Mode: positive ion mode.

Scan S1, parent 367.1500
130.0650 : 17 = C9H8N+; 144.0807 : 50 = C10H10N+; 156.0808 : 42 = C11H10N+; 170.0599 : 24 = C11H8NO+; 184.0757 : 29 = C12H10NO+; 188.0705 : 38 = C11H10NO2+; 202.0862 : 39 = C12H12NO2+; 205.0975 : 12 = C11H13N2O2+; 229.0971 : 66 = C13H13N2O2+; 230.0810 : 100 = C13H12NO3+;
231.0843 : 15; 247.1074 : 68 = C13H15N2O3+; 254.0807 : 19 = C15H12NO3+; 258.1120 : 22 = C15H16NO3+; 276.1226 : 13 = C15H18NO4+ loss of C2H5NO3; 332.1114 : 27 = C17H18NO6+ loss of H2O + NH3; 350.1216 : 14 = C17H20NO7+ loss of NH3; 367.1497 : 52 = C17H23N2O7+ precursor
Annotation: [M+H]+ of C17H22N2O7; probably 1-beta-D-Glucopyranosyl-L-tryptophan, NC(Cc1cn(C2OC(CO)C(O)C(O)C2O)c2ccccc12)C(=O)O or a near isomer. Estimated probability 0.75. RT = 0.4 min.
Candidates for C17H22N2O7 [M+H]+, with the chance of each: Tryptophan 2-C-mannoside, NC(Cc1c(C2OC(CO)C(O)C(O)C2O)[nH]c2ccccc12)C(=O)O: 0.30; O=C(O)C1Cc2c([nH]c3ccccc23)C(C(O)C(O)C(O)C(O)CO)N1: 0.12; 1-beta-D-Glucopyranosyl-L-tryptophan, NC(Cc1cn(C2OC(CO)C(O)C(O)C2O)c2ccccc12)C(=O)O: 0.10; none of these: 0.48

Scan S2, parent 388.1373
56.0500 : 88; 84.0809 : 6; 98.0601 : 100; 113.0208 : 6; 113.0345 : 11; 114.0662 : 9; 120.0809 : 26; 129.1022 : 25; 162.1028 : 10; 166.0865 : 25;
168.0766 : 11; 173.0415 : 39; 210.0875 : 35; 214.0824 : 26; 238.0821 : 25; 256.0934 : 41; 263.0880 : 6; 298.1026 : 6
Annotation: By mass alone: 120.0809 C8H10N+, 113.0345 C4H5N2O2+, 84.0809 C5H10N+, 56.0500 C3H6N+. Often a marker: 120.0809 (phenylalanine immonium); isomers are possible. No formula scored well. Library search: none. RT = 0.5 min

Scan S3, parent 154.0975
61.0401 : 9; 86.0713 : 2; 95.0604 : 75 = C5H7N2+ loss of C2H5NO; 96.0636 : 4; 112.0869 : 23 = C5H10N3+ loss of C2H2O; 114.0662 : 100 = C4H8N3O+ loss of C3H4; 136.0869 : 21 = C7H10N3+ loss of H2O; 154.0974 : 41 = C7H12N3O+ precursor
Annotation: Tentatively N-Acetylhistamine, CC(=O)NCCc1c[nH]cn1 (C7H11N3O, [M+H]+). Estimated probability 0.53. RT = 0.3 min.
Candidates for C7H11N3O [M+H]+, with the chance of each: N-Acetylhistamine, CC(=O)NCCc1c[nH]cn1: 0.53; none of these: 0.47

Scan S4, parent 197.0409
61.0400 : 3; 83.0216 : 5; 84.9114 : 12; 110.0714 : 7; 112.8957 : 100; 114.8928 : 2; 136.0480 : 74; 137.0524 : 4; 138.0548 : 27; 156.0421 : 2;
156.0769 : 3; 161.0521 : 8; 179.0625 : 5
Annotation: Likely magnesium adduct ion: MgC6H9N2O4+. This scan alone may not settle the call. Estimated probability 0.77. RT = 0.3 min

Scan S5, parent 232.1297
60.0448 : 8 = C2H6NO+; 70.0290 : 5 = C3H4NO+; 72.0810 : 16 = C4H10N+; 84.0809 : 89 = C5H10N+; 85.0843 : 5; 114.0663 : 9 = C4H8N3O+; 118.0863 : 12 = C5H12NO2+; 127.0865 : 43 = C6H11N2O+; 128.0705 : 100 = C6H10NO2+; 129.0738 : 8;
129.1021 : 9 = C6H13N2O+; 173.0921 : 67 = C7H13N2O3+ loss of C2H5NO; 174.0956 : 6; 187.1076 : 25 = C8H15N2O3+ loss of CH3NO; 197.0919 : 15 = C9H13N2O3+ loss of H2O + NH3; 215.1027 : 72 = C9H15N2O4+ loss of NH3; 216.1056 : 7; 232.1301 : 7 = C9H18N3O4+ precursor
Annotation: Tentatively N-acetylhomocitrulline, CC(=O)NC(CCCCNC(N)=O)C(=O)O (C9H17N3O4, [M+H]+). Estimated probability 0.58. RT = 0.4 min.
Candidates for C9H17N3O4 [M+H]+, with the chance of each: N-acetylhomocitrulline, CC(=O)NC(CCCCNC(N)=O)C(=O)O: 0.58; 6-acetamido-2-(carbamoylamino)hexanoic acid, CC(=O)NCCCCC(NC(N)=O)C(=O)O: 0.04; none of these: 0.38

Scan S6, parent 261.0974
85.0285 : 10 = C4H5O2+; 112.0756 : 8 = C6H10NO+; 114.0662 : 100 = C4H8N3O+; 115.0697 : 4; 145.0493 : 2; 166.0862 : 3; 175.0865 : 2; 175.1074 : 2; 178.0861 : 3; 193.0016 : 3;
199.1079 : 2; 217.1183 : 5; 226.1071 : 2; 244.1180 : 3
Annotation: Best ion formula, uncertain: C12H13N4O3+. Estimated probability 0.68. RT = 0.4 min

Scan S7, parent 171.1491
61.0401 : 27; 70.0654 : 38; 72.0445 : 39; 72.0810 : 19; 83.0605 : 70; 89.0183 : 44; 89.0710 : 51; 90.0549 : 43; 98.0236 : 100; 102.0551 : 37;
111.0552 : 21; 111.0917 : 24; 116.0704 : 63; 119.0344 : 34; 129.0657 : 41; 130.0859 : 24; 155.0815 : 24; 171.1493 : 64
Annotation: Best ion formula, uncertain: C9H19N2O+. This scan alone may not settle the call. Some main peaks are unassigned, so the spectrum may be mixed. RT = 0.1 min

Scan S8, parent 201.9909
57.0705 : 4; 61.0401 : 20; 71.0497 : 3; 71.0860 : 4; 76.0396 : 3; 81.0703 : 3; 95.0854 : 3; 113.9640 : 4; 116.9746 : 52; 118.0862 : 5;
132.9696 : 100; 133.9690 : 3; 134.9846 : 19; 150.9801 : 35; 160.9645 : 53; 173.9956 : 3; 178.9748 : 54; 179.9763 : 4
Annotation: Reads as inorganic or metal-containing ion. Estimated probability 0.80. RT = 0.1 min

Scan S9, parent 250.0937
100.0757 : 23; 130.0861 : 3; 134.0598 : 3; 136.0618 : 100 = C5H6N5+; 137.0458 : 20 = C5H5N4O+; 137.0648 : 5; 144.0479 : 4; 147.0244 : 5; 172.0968 : 6; 189.0466 : 6;
190.1075 : 5; 250.0934 : 17 = C10H12N5O3+ precursor
Annotation: C10H12N5O3+; most likely C10H11N5O3 as [M+H]+. No structure assigned. Estimated probability 0.82. RT = 0.5 min.
Candidates for C10H11N5O3 [M+H]+, with the chance of each: Nc1ncnc2c1ncn2C1OC(CO)C2OC21: 0.11; Nc1ncnc2c1ncn2C1C=C(O)C(CO)O1 (in silico): 0.07; Nc1ncnc2c1ncn2C1OC(CO)=CC1O: 0.06; 2-(6-aminopurin-9-yl)-5-methylideneoxolane-3,4-diol, C=C1OC(n2cnc3c(N)ncnc32)C(O)C1O: 0.03; none of these: 0.73

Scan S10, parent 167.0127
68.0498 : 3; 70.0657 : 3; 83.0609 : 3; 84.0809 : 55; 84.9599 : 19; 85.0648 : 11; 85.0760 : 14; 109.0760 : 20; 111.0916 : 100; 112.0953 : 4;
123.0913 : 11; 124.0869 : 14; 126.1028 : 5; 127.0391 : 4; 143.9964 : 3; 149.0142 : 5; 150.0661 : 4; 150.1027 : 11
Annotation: Likely calcium adduct ion: CaC5H7N2O2+. This scan alone may not settle the call. Estimated probability 0.85. RT = 0.2 min

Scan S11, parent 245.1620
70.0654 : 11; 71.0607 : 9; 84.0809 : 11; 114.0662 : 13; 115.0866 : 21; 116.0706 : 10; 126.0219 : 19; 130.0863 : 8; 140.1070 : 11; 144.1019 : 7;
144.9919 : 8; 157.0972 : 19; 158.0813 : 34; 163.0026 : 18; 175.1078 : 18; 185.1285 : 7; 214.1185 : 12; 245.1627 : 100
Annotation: By mass alone: 158.0813 C7H12NO3+, 116.0706 C5H10NO2+, 115.0866 C5H11N2O+, 84.0809 C5H10N+, 71.0607 C3H7N2+, 70.0654 C4H8N+. Often a marker: 84.0809 (lysine or pipecolate immonium), 70.0654 (proline immonium); isomers are possible. No formula scored well. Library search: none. RT = 0.3 min

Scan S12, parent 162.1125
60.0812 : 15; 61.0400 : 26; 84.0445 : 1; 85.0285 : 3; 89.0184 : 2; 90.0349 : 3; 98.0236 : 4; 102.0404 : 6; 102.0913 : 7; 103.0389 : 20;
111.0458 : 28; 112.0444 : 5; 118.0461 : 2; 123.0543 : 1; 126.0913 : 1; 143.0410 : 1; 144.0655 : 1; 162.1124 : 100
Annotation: Ion formula C7H16NO3+; adduct and structure open. RT = 0.3 min

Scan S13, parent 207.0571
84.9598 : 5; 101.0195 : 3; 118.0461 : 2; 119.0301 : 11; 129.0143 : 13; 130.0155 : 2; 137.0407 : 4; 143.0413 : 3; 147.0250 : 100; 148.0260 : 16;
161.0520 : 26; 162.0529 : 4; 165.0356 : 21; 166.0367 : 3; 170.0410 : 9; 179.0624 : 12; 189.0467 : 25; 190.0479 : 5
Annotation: Neutral losses: H2O to 189.0467, CO to 179.0624, CH2O2 to 161.0520. No formula scored well. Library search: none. RT = 0.2 min

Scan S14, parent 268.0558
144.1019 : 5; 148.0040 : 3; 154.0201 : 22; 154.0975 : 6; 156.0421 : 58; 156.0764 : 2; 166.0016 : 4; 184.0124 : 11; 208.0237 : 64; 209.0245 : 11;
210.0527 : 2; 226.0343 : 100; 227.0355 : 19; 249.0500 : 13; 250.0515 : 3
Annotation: Tentative formulas, best first: C10H10N3O6+ (57% of fragment height). Top candidate: [M+H]+ of C10H9N3O6. Under C10H10N3O6+: assigned ions: 226.0343 C9H8NO6+, 208.0237 C9H6NO5+. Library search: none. RT = 0.3 min

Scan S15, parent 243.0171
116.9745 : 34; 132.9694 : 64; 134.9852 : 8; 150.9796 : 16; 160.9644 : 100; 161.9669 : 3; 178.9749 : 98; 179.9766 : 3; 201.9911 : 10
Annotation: Reads as inorganic or metal-containing ion. Estimated probability 0.80. RT = 0.1 min

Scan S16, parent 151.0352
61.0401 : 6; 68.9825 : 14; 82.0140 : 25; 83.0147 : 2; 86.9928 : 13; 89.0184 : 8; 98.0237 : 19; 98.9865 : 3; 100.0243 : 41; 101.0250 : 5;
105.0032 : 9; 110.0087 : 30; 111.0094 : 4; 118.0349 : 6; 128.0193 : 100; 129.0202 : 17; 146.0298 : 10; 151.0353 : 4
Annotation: Likely magnesium adduct ion: MgC5H7N2O2+. Estimated probability 0.79. RT = 0.2 min

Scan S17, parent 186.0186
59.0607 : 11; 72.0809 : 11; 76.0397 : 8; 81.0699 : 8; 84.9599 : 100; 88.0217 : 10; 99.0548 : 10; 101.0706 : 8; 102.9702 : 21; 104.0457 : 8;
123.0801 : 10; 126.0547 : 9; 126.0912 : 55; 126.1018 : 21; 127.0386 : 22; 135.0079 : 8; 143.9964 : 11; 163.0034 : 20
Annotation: By mass alone: 76.0397 C2H6NO2+. No formula scored well. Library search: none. RT = 0.1 min

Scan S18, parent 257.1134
61.0400 : 3; 70.0291 : 6 = C3H4NO+; 82.0652 : 4 = C5H8N+; 108.0443 : 14 = C6H6NO+; 112.0507 : 15; 112.0755 : 4 = C6H10NO+; 125.0709 : 41 = C6H9N2O+; 126.0219 : 35; 126.0657 : 3; 136.0759 : 3 = C8H10NO+;
155.0817 : 6 = C7H11N2O2+; 169.0971 : 3 = C8H13N2O2+ loss of C3H4O3; 196.0634 : 14; 197.0917 : 6 = C9H13N2O3+ loss of C2H4O2; 215.1027 : 9 = C9H15N2O4+ loss of C2H2O; 240.0862 : 33 = C11H14NO5+ loss of NH3; 241.0897 : 4; 257.1129 : 100 = C11H17N2O5+ precursor
Annotation: C11H17N2O5+; most likely C11H16N2O5 as [M+H]+. No structure assigned. Estimated probability 0.74. RT = 0.4 min.
Candidates for C11H16N2O5 [M+H]+, with the chance of each: 1-(beta-Ribofuranosyl)-1,4-dihydronicotinamide, NC(=O)C1=CN(C2OC(CO)C(O)C2O)C=CC1: 0.38; O=C(NC1OC(CO)C(O)C1O)C1C=NC=CC1: 0.03; none of these: 0.59

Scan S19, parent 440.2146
70.0655 : 44 = C4H8N+; 86.0601 : 9 = C4H8NO+; 116.0709 : 11 = C5H10NO2+; 127.0866 : 100 = C6H11N2O+; 128.0900 : 7; 153.0658 : 5 = C7H9N2O2+; 155.0815 : 53 = C7H11N2O2+; 156.0849 : 2; 171.0762 : 10 = C7H11N2O3+; 173.0925 : 7 = C7H13N2O3+;
250.1178 : 2; 268.1288 : 8 = C12H18N3O4+; 286.1395 : 27 = C12H20N3O5+; 325.1506 : 11 = C14H21N4O5+; 326.1537 : 2; 383.1932 : 6 = C17H27N4O6+ loss of C2H3NO; 440.2147 : 23 = C19H30N5O7+ precursor
Annotation: [M+H]+ of C19H29N5O7; probably NCC(=O)N1CCCC1C(=O)N1CC(O)CC1C(=O)NCC(=O)N1CCCC1C(=O)O or a near isomer. Estimated probability 0.70. RT = 0.4 min.
Candidates for C19H29N5O7 [M+H]+, with the chance of each: NCC(=O)N1CCCC1C(=O)N1CC(O)CC1C(=O)NCC(=O)N1CCCC1C(=O)O: 0.70; none of these: 0.30

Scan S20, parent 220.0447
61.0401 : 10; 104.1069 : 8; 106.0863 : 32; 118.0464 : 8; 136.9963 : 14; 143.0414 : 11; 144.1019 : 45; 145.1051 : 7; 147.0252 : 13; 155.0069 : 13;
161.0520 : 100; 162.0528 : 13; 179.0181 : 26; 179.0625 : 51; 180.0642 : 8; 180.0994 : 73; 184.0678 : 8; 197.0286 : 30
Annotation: No formula scored well. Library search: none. RT = 0.3 min

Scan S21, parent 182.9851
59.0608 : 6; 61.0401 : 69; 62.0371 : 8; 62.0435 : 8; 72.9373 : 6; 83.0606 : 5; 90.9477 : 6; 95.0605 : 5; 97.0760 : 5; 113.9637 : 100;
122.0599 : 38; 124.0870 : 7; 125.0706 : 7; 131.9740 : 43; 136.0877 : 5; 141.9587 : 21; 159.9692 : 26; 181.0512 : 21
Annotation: Reads as inorganic or metal-containing ion. This scan alone may not settle the call. Estimated probability 0.78. RT = 0.1 min

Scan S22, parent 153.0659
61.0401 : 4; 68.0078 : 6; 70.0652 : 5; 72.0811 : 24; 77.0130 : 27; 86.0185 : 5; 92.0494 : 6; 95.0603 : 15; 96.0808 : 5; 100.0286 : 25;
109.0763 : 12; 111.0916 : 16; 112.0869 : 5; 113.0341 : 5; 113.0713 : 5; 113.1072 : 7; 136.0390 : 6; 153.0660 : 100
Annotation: C7H9N2O2+; most likely C7H8N2O2 as [M+H]+. No structure assigned. RT = 0.1 min

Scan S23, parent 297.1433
84.0808 : 1; 86.0965 : 1; 126.0548 : 4 = C6H8NO2+; 136.0617 : 2; 166.0723 : 5; 192.1017 : 45 = C11H14NO2+; 193.1051 : 6; 194.1173 : 6 = C11H16NO2+; 210.1122 : 8 = C11H16NO3+ loss of C3H5NO2; 211.1151 : 1;
211.1441 : 2 = C11H19N2O2+ loss of C3H2O3; 253.1546 : 2 = C13H21N2O3+ loss of CO2; 255.1336 : 10 = C12H19N2O4+ loss of C2H2O; 256.1371 : 2; 279.1329 : 3 = C14H19N2O4+ loss of H2O; 297.1436 : 100 = C14H21N2O5+ precursor
Annotation: C14H21N2O5+; most likely C14H20N2O5 as [M+H]+. No structure assigned. Estimated probability 0.86. RT = 0.5 min.
Candidates for C14H20N2O5 [M+H]+, with the chance of each: CC(=O)NC(CCCCn1cc(O)c(=O)cc1C)C(=O)O (in silico): 0.10; CC(=O)NC(CCCCn1ccc(=O)c(O)c1C)C(=O)O (in silico): 0.05; CC(=O)NC(CCCCNCC(=O)c1ccco1)C(=O)O (in silico): 0.03; none of these: 0.82

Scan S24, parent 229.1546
58.0656 : 1 = C3H8N+; 60.0812 : 2 = C3H10N+; 70.0654 : 4 = C4H8N+; 84.0809 : 11 = C5H10N+; 119.0301 : 1; 124.0756 : 2 = C7H10NO+; 129.0145 : 2; 142.0862 : 9 = C7H12NO2+ loss of C4H9NO; 147.0250 : 10; 158.9879 : 1;
161.0510 : 2; 165.0354 : 2; 170.0412 : 1; 170.0810 : 1 = C8H12NO3+ loss of C3H9N; 179.0622 : 2; 184.0606 : 1; 189.0466 : 7; 229.1546 : 100 = C11H21N2O3+ precursor
Annotation: Best ion formula, uncertain: C11H21N2O3+. Estimated probability 0.51. RT = 0.5 min

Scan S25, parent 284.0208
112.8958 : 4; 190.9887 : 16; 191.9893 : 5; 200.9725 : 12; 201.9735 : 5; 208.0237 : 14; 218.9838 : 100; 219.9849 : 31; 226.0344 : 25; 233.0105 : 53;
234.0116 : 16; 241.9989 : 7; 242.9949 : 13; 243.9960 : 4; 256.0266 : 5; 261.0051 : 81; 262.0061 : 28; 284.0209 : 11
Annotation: Reads as metal adduct ion. Estimated probability 0.53. RT = 0.2 min

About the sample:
Organism: Rattus norvegicus
MS platform: Q Exactive
Preparation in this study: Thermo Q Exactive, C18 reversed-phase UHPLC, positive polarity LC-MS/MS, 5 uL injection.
Material: urine
Method: C18 RP-UHPLC, Q Exactive, positive mode
